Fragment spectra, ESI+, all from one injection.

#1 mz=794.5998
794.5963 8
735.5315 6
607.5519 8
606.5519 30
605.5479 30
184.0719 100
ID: A weak lead: PC O-38:5, C46H84NO7P, [M+H]+. A better scan would help confirm this. Confidence 0.65. It comes off at 8.7 min.
Assigned peaks: m/z 605.5479 C39H73O4+ | m/z 606.5519 C35H77NO4P+ | m/z 794.5963 C46H85NO7P+ precursor

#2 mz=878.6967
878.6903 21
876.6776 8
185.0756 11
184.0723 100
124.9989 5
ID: Ion C52H97NO7P+, likely [M+H]+ of C52H96NO7P; structure open. Confidence 0.84. It comes off at 8.7 min.
Assigned peaks: m/z 124.9989 C2H6O4P+ | m/z 878.6903 C52H97NO7P+ precursor

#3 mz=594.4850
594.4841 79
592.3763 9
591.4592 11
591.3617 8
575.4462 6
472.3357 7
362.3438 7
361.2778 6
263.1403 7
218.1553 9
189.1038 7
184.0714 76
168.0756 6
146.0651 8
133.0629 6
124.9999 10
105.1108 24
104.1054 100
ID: Ion C32H69NO6P+, likely [M+H]+ of C32H68NO6P; structure open. A better scan would help confirm this. Confidence 0.86. It comes off at 8.8 min.
Assigned peaks: m/z 104.1054 C5H14NO+ | m/z 124.9999 C2H6O4P+ | m/z 133.0629 C9H9O+ | m/z 594.4841 C32H69NO6P+ precursor

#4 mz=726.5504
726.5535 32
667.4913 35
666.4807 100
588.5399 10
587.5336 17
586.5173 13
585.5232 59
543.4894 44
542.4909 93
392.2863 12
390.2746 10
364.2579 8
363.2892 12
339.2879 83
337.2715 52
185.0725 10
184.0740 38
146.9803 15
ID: No formula scored well. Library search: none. It comes off at 8.8 min.

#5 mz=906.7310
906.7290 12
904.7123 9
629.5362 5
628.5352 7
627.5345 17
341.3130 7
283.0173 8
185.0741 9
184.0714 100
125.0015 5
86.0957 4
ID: A weak lead: PC O-46:5, C54H100NO7P, [M+H]+. Confidence 0.61. It comes off at 8.9 min.
Assigned peaks: m/z 86.0957 C5H12N+ | m/z 906.7290 C54H101NO7P+ precursor

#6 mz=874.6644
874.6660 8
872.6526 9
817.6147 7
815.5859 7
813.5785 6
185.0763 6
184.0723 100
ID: A weak lead: PC O-44:7, C52H92NO7P, [M+H]+. A better scan would help confirm this. Confidence 0.69. It comes off at 8.9 min.
Assigned peaks: m/z 815.5859 C49H84O7P+ (C3H9N lost) | m/z 874.6660 C52H93NO7P+ precursor

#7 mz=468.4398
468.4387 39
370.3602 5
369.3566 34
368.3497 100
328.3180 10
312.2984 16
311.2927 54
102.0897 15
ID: Tentatively CCCCCCCCCCCCCCCCCC(=O)OCCN1C(C)(C)CC(O)CC1(C)C or a related isomer (C29H57NO3, [M+H]+). Likely class: Fatty Acyls. Confidence 0.61. It comes off at 8.9 min.
Assigned peaks: m/z 102.0897 C5H12NO+ | m/z 311.2927 C20H39O2+ | m/z 328.3180 C20H42NO2+ | m/z 368.3497 C23H46NO2+ | m/z 468.4387 C29H58NO3+ precursor
Chance of each structure for C29H57NO3 [M+H]+: CCCCCCCCCCCCCCCCCC(=O)OCCN1C(C)(C)CC(O)CC1(C)C, p=0.61 | something else, p=0.39

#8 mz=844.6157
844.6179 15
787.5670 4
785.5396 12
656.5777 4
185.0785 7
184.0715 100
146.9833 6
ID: Tentative composition C48H88NNaO7P+. Confidence 0.52. It comes off at 8.9 min.
Assigned peaks: m/z 146.9833 C4H4O4P+ | m/z 785.5396 C45H79NaO7P+ (C3H9N lost) | m/z 844.6179 C48H88NNaO7P+ precursor

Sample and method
Source: Homo sapiens
Acquired on: maXis
Run details: material: sputum; method: Bruker maXis Impact II, C18 reversed-phase LC-MS/MS; clinical group: cystic fibrosis; extract: ethyl acetate and methanol
Dataset: Longitudinal CF Sputum Samples
